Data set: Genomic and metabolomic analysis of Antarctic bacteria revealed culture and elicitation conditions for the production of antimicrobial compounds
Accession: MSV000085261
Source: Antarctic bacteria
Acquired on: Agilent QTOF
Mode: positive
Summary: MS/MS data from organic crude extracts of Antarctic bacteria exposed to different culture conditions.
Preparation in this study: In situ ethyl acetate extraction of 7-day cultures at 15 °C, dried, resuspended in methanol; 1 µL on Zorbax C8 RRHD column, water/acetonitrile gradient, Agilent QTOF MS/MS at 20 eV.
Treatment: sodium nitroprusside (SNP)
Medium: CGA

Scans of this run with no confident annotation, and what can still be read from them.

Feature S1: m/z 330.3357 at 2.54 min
55.064/9%
57.082/84%
58.077/4%
58.088/14%
69.084/4%
70.078/100%
71.084/7% C5H11+
71.098/27%
72.101/4%
86.076/6%
86.116/9%
88.089/86%
89.093/6%
102.104/31%
106.102/17%
107.101/11%
312.330/5%
330.337/5% precursor
Result: Ion formula probably C20H44NO2+. Estimated probability 0.59.

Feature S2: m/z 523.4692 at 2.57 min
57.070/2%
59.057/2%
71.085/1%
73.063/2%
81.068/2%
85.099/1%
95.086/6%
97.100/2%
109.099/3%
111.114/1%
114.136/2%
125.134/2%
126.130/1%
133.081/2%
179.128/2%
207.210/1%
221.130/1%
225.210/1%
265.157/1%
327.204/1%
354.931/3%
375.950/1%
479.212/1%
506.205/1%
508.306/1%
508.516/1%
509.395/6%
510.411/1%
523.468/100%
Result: Composition C33H63O4+; not identified further. A better scan would help confirm this.

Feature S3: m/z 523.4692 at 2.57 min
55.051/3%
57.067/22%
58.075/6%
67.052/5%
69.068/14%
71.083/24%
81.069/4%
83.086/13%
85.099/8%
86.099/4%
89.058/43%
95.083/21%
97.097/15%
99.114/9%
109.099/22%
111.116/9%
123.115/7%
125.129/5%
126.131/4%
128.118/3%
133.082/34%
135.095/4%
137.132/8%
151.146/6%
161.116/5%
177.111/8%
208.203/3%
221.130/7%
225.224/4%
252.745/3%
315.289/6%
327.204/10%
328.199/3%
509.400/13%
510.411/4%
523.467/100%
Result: Ion formula probably C33H63O4+. A better scan would help confirm this. Much of the strong signal is not assigned to this ion.

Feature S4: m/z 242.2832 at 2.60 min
55.051/12%
57.069/100% C4H9+ (C12H27N lost)
58.060/21%
58.071/35%
85.098/17%
91.051/14%
184.131/7%
Result: Composition C16H36N+; not identified further. Class: Organonitrogen compounds. A better scan would help confirm this. Estimated probability 0.96.

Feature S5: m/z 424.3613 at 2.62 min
71.081/6%
89.060/15%
133.083/23%
139.041/5%
191.107/5%
205.143/6% C10H21O4+
221.136/5%
239.147/18% C10H23O6+ (C12H27N lost)
240.045/4%
257.263/9%
354.334/7%
390.312/4%
407.333/100% C22H47O6+ (NH3 lost)
408.340/28%
409.334/12%
424.361/14% precursor
Result: Likely Laureth-5, CCCCCCCCCCCCOCCOCCOCCOCCOCCO or a close isomer (C22H46O6, [M+NH4]+). Class: Organooxygen compounds. Estimated probability 0.77.
Possible structures for C22H46O6 [M+NH4]+ (probability): 0.77 Laureth-5, CCCCCCCCCCCCOCCOCCOCCOCCOCCO; 0.03 CCCCCCCCC(C)CCOCCOCCOCCOCCOCCO; 0.20 other

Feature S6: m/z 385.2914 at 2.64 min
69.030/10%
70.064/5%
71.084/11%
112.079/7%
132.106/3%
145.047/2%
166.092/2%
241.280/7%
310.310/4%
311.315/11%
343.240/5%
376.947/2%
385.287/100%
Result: Low-mass fragments fit 71.084 C5H11+, 70.064 C4H8N+.

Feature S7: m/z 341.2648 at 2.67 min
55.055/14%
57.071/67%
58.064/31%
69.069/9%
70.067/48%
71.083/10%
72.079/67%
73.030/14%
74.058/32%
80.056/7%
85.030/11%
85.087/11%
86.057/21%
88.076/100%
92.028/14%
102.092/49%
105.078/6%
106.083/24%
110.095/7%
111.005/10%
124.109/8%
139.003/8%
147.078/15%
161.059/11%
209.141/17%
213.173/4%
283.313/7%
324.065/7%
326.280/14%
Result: Composition C18H38NaO4+; not identified further. This ion alone may not settle the call. Much of the strong signal is not assigned to this ion.

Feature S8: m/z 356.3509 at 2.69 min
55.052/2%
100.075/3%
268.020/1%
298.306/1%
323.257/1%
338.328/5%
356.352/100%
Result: Ion formula probably C22H46NO2+.

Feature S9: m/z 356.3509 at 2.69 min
55.054/100% C4H7+
56.049/11% C3H6N+
57.069/31% C4H9+
58.071/7%
62.059/18% C2H8NO+
69.069/34% C5H9+
70.065/62% C4H8N+
71.069/8%
71.082/5%
72.079/4%
74.059/16% C3H8NO+
83.086/4% C6H11+
88.076/90% C4H10NO+
97.104/4%
100.074/11% C5H10NO+
101.057/11%
106.085/20% C4H12NO2+
156.139/10% C9H18NO+
204.761/4%
356.349/10% precursor
Result: [M+H]+ of C22H45NO2; a weak lead is n-oleyldiethanolamine, CCCCCCCCC=CCCCCCCCCN(CCO)CCO or something close to it. Estimated probability 0.67.
Possible structures for C22H45NO2 [M+H]+ (probability): 0.67 n-oleyldiethanolamine, CCCCCCCCC=CCCCCCCCCN(CCO)CCO; 0.33 other

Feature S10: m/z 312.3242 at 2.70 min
55.054/98% C4H7+
56.061/12%
57.069/100% C4H9+
58.064/6% C3H8N+
58.073/11%
59.068/9%
62.059/19% C2H8NO+
69.071/31% C5H9+
70.064/38% C4H8N+
71.073/11%
72.089/10%
83.084/13% C6H11+
85.101/8% C6H13+
88.072/8%
89.076/7%
90.092/5% C4H12NO+
95.084/8% C7H11+
102.089/9%
174.086/5%
287.109/9%
Result: Ion C20H42NO+, likely [M+H]+ of C20H41NO; structure open. Estimated probability 0.78.

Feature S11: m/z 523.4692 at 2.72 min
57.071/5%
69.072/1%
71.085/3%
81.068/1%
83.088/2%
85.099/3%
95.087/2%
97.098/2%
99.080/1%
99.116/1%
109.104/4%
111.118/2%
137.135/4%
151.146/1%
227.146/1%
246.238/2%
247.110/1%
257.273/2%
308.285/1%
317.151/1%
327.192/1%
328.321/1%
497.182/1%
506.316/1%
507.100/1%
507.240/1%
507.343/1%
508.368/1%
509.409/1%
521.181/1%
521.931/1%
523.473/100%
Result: Ion formula probably C33H63O4+. A better scan would help confirm this.

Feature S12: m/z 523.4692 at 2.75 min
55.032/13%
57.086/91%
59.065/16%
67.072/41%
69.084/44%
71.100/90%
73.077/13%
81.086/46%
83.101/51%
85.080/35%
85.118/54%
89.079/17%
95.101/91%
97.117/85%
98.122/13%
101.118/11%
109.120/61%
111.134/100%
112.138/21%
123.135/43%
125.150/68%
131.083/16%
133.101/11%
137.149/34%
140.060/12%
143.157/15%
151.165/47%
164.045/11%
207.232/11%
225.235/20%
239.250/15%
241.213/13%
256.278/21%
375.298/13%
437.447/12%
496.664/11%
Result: Composition C33H63O4+; not identified further. A better scan would help confirm this. Much of the strong signal is not assigned to this ion.

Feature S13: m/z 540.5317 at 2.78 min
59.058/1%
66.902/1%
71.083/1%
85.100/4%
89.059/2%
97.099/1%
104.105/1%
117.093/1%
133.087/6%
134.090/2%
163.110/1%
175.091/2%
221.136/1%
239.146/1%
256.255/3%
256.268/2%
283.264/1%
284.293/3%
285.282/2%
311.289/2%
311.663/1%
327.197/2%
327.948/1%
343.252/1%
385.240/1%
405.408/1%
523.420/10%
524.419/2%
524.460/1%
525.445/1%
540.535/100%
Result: Composition C34H70NO3+; not identified further. A better scan would help confirm this.

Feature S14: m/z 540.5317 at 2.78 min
57.070/11% C4H9+
71.085/8% C5H11+
83.083/2%
85.101/4% C6H13+
88.074/1% C4H10NO+
88.896/1%
89.059/13%
90.060/2%
97.101/7% C7H13+
102.092/3% C5H12NO+
111.116/4% C8H15+
113.054/2%
125.129/2%
128.149/3%
133.085/16%
134.085/3%
177.111/7%
190.089/1%
221.137/2%
222.137/2%
256.261/11% C16H34NO+
283.184/3%
283.259/3% C18H35O2+
284.265/3%
284.291/4%
309.184/3%
311.296/9% C20H39O2+
312.301/2%
327.201/3%
328.205/3%
329.299/2%
411.130/2%
435.379/2%
437.364/1%
523.428/7%
540.535/100% precursor
Result: Composition C34H70NO3+; not identified further. A better scan would help confirm this. Estimated probability 0.97.

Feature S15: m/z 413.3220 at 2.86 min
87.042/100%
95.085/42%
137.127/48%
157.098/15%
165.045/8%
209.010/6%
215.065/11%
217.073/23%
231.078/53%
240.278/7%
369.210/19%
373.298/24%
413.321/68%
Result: Composition C24H45O5+; not identified further. A better scan would help confirm this.
